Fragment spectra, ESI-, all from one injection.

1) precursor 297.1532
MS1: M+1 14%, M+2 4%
59.0139, 10
79.9575, 265
93.0345, 15 C6H5O-
119.0504, 99 C8H7O-
183.0124, 235 C8H7O3S-
184.0203, 61 C8H8O3S-•
197.0282, 11 C9H9O3S-
297.1534, 999 C16H25O3S- (precursor)
Best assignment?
[M-H]- of C16H26O3S; a weak lead is 4-decan-3-ylbenzenesulfonic acid, CCCCCCCC(CC)c1ccc(S(=O)(=O)O)cc1 or something close to it. Class: Benzene and substituted derivatives. Estimated probability 0.51. Observed at 85 s. Collision energy 77.
Chance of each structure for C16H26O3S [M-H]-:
- 4-decan-3-ylbenzenesulfonic acid, CCCCCCCC(CC)c1ccc(S(=O)(=O)O)cc1 (0.26)
- 4-decan-5-ylbenzenesulfonic acid, CCCCCC(CCCC)c1ccc(S(=O)(=O)O)cc1 (0.13)
- C10-LAS, CCCCCCC(CCC)c1ccc(S(=O)(=O)O)cc1 (0.10)
- 4-decan-2-ylbenzenesulfonic acid, CCCCCCCCC(C)c1ccc(S(=O)(=O)O)cc1 (0.09)
- other (0.42)

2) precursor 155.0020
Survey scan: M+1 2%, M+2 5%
59.0140, 727 C2H3O2-
76.9703, 999 CHO2S-
Best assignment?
Tentative composition C3H7O5S-. Estimated probability 0.72. Observed at 85 s. Collision energy 77.
Chance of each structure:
- LLQ, O=S(=O)(O)CC(O)CO as [M-H]- (0.06)
- methyl hydroxymethanesulfinate, COS(=O)CO as [M+HCOO]- (0.04)
- 1,2,3-trihydroxypropane-1-sulfinic acid, O=S(O)C(O)C(O)CO as [M-H]- (0.04)
- other (0.86)

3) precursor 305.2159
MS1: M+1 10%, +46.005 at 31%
79.9575, 999
80.9652, 59 HO3S-
106.0410, 31
305.2159, 900 C16H33O3S- (precursor)
Identity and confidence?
Ion C16H33O3S-, likely [M-H]- of C16H34O3S; structure open. Class: Organic sulfonic acids and derivatives. This scan alone may not settle the call. Estimated probability 0.72. Observed at 86 s. Collision energy 77.
Chance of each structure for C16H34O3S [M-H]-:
- 1-Hexadecanesulfonic acid, CCCCCCCCCCCCCCCCS(=O)(=O)O (0.34)
- 2-methylpentadecane-3-sulfonic acid, CCCCCCCCCCCCC(C(C)C)S(=O)(=O)O (0.03)
- other (0.63)

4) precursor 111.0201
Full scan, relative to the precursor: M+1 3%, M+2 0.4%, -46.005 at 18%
41.9986, 999 CNO-
111.0202, 906 C4H3N2O2- (precursor)
Best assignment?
Composition C4H3N2O2-; not identified further. This scan alone may not settle the call. Estimated probability 0.98. Observed at 87 s. Collision energy 77.

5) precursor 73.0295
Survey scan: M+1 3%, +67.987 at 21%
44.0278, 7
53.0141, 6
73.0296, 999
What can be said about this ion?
Composition C3H5O2-; not identified further. This scan alone may not settle the call. Observed at 87 s. Collision energy 77.

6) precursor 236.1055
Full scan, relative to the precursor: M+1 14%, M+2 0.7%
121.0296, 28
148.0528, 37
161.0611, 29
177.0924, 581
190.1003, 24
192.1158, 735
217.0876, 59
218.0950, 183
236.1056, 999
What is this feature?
Candidate ion formulas, none certain: C9H19NO4P- 0.12. Mass differences fit H2O to 218.0950, CO2 to 192.1158. Observed at 87 s. Collision energy 77.

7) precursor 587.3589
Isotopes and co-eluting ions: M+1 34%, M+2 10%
71.0142, 63 C3H3O2-
192.1141, 42
220.1472, 376 C14H20O2-•
221.1549, 999 C14H21O2-
236.0750, 34
236.1055, 910 C13H16O4-•
293.1762, 171 C17H25O4-
Which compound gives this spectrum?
Tentative composition C34H51O8-. Estimated probability 0.64. Observed at 88 s. Collision energy 77.
Chance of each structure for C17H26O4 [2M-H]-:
- CC(C)(C)C1=CC(O)(CCC(=O)O)C=C(C(C)(C)C)C1=O (0.30)
- 2-(3,5-ditert-butyl-4-hydroxyphenoxy)propanoic acid, CC(Oc1cc(C(C)(C)C)c(O)c(C(C)(C)C)c1)C(=O)O (0.10)
- other (0.60)

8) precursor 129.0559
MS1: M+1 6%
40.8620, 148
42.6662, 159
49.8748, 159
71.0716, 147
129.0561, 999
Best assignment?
Composition C6H9O3-; not identified further. This scan alone may not settle the call. Observed at 89 s. Collision energy 77.

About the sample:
Instrument: Thermo Orbitrap Exploris 240
Run type: pooled QC
This injection: material: Bacterial cells
Title: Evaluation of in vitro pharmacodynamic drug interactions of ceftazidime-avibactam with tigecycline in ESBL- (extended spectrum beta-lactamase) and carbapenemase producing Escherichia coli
